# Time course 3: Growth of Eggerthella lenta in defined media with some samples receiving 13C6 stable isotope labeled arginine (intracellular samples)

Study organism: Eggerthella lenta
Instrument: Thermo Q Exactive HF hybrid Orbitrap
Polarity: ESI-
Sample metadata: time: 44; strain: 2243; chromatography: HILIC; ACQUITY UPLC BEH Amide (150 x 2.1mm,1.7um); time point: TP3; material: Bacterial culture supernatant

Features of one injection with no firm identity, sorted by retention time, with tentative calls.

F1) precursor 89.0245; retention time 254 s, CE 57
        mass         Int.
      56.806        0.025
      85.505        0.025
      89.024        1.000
Ion formula C3H5O3-; adduct and structure open. This scan alone may not settle the call.

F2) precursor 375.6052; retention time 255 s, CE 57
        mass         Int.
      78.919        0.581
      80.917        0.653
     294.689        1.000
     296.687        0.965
Likely inorganic or metal-containing ion. (p = 0.80)

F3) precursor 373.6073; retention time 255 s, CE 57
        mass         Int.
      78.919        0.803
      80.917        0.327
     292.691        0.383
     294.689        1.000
Likely inorganic or metal-containing ion. (p = 0.80)

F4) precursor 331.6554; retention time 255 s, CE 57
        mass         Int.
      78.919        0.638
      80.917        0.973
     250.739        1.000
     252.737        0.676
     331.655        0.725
Likely inorganic or metal-containing ion. (p = 0.80)

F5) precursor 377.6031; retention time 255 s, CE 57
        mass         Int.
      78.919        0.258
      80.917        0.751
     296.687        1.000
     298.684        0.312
Likely inorganic or metal-containing ion. (p = 0.80)

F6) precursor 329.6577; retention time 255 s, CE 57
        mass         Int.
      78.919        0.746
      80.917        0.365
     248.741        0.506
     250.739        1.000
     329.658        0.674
Likely inorganic or metal-containing ion. (p = 0.80)

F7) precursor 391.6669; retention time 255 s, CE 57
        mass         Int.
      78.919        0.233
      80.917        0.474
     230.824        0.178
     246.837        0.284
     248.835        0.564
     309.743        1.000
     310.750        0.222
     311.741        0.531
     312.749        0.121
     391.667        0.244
Likely inorganic or metal-containing ion. (p = 0.80)

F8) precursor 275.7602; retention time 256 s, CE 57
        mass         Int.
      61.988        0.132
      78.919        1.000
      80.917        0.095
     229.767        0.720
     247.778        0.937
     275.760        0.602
Likely inorganic or metal-containing ion. (p = 0.80)

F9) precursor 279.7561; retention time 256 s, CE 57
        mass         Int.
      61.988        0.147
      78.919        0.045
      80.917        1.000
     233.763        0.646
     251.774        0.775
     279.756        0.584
Likely inorganic or metal-containing ion. (p = 0.80)

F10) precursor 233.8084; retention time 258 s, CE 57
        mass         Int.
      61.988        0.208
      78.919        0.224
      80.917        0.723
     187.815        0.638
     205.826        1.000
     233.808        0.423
Likely inorganic or metal-containing ion. (p = 0.80)

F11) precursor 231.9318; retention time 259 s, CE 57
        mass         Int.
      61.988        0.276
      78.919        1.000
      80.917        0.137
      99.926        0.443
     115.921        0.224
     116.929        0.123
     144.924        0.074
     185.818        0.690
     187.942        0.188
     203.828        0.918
Likely inorganic or metal-containing ion. (p = 0.80)

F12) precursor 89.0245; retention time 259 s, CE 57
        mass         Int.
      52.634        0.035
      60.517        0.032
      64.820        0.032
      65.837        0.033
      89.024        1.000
Best ion formula, uncertain: C3H5O3-. This scan alone may not settle the call.

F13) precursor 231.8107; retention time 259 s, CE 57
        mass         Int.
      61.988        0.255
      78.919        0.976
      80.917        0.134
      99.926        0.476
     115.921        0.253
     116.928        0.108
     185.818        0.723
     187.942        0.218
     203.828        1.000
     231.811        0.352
Likely inorganic or metal-containing ion. (p = 0.80) The spectrum may be mixed.

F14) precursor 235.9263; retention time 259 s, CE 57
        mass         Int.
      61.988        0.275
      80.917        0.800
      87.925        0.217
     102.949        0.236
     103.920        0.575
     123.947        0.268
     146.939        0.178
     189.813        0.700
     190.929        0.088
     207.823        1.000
Likely inorganic or metal-containing ion. (p = 0.80)

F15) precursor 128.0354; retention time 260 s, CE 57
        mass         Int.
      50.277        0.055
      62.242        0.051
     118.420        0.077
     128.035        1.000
Ion formula C5H6NO3-; adduct and structure open. This scan alone may not settle the call.

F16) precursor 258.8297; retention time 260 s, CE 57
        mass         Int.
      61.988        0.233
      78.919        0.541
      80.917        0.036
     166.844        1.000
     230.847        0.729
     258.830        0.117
Likely inorganic or metal-containing ion. (p = 0.80)

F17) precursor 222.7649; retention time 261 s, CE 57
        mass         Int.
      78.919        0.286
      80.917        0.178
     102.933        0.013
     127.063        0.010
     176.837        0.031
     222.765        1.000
Likely inorganic or metal-containing ion. This scan alone may not settle the call. (p = 0.78)

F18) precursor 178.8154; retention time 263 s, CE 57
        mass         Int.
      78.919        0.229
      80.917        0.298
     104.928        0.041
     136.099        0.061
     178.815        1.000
Likely inorganic or metal-containing ion. (p = 0.80)

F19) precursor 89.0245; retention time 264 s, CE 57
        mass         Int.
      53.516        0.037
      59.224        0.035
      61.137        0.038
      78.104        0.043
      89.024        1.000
Ion formula C3H5O3-; adduct and structure open. This scan alone may not settle the call.

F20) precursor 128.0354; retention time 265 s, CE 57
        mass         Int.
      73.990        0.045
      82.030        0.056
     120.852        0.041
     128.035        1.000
Ion formula C5H6NO3-; adduct and structure open.

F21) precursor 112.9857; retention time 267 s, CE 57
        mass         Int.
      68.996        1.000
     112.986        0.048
Tentatively Trifluoroacetic acid, O=C(O)C(F)(F)F (C2HF3O2, [M-H]-). This scan alone may not settle the call. (p = 0.63).
Structure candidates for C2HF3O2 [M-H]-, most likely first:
0.63 Trifluoroacetic acid, O=C(O)C(F)(F)F
0.04 2,2-difluoro-2-hydroxyacetyl fluoride, O=C(F)C(O)(F)F
0.03 difluoromethyl carbonofluoridate, O=C(F)OC(F)F
0.30 not listed
Annotated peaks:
68.996 CF3- (loss of CO2)
112.986 C2F3O2- (precursor)

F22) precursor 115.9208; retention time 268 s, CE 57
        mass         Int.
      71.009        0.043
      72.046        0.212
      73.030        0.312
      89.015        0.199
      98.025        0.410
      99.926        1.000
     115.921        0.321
No formula scored well. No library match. The spectrum may be mixed.

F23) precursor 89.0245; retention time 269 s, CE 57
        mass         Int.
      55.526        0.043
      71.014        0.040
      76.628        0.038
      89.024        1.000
Ion formula C3H5O3-; adduct and structure open. This scan alone may not settle the call.

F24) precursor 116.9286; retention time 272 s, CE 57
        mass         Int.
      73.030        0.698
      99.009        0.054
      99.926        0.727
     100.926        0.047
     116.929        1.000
No formula scored well. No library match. The spectrum may be mixed.

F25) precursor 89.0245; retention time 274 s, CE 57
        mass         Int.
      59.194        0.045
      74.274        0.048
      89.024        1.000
Ion formula C3H5O3-; adduct and structure open. This scan alone may not settle the call.

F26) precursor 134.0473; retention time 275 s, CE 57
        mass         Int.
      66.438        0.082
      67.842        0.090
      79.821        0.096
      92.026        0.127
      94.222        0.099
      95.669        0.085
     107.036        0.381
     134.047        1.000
Ion formula C5H4N5-; adduct and structure open. (p = 1.00).
Annotated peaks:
92.026 C4H2N3- (loss of CH2N2)
107.036 C4H3N4- (loss of HCN)
134.047 C5H4N5- (precursor)

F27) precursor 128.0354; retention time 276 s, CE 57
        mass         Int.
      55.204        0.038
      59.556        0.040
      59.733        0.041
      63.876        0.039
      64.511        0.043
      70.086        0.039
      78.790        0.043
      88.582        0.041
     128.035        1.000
Best ion formula, uncertain: C5H6NO3-. This scan alone may not settle the call.

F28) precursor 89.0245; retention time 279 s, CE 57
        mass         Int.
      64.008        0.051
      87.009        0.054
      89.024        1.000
Ion formula C3H5O3-; adduct and structure open. This scan alone may not settle the call.

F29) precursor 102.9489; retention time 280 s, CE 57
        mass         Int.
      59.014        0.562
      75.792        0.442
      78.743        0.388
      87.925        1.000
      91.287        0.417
Likely inorganic or metal-containing ion. This scan alone may not settle the call. (p = 0.78)

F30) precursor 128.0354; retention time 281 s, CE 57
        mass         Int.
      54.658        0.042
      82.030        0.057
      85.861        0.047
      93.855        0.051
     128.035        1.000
Ion formula C5H6NO3-; adduct and structure open. This scan alone may not settle the call.

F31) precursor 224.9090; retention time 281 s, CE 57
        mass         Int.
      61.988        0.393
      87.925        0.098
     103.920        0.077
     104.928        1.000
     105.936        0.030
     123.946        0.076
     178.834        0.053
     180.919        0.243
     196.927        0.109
Likely inorganic or metal-containing ion. (p = 0.80)

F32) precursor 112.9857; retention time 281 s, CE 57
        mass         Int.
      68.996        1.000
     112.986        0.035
Likely Trifluoroacetic acid, O=C(O)C(F)(F)F (C2HF3O2, [M-H]-). This scan alone may not settle the call. (p = 0.76).
Structure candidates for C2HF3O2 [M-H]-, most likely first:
0.76 Trifluoroacetic acid, O=C(O)C(F)(F)F
0.24 not listed
Annotated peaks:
68.996 CF3- (loss of CO2)
112.986 C2F3O2- (precursor)

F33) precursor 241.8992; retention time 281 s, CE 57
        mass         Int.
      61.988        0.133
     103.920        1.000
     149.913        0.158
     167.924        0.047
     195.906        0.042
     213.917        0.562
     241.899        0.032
Likely inorganic or metal-containing ion. (p = 0.80)

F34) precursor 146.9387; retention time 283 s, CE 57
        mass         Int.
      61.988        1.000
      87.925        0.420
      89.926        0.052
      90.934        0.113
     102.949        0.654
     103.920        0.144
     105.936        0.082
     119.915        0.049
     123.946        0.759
Likely inorganic or metal-containing ion. (p = 0.80)
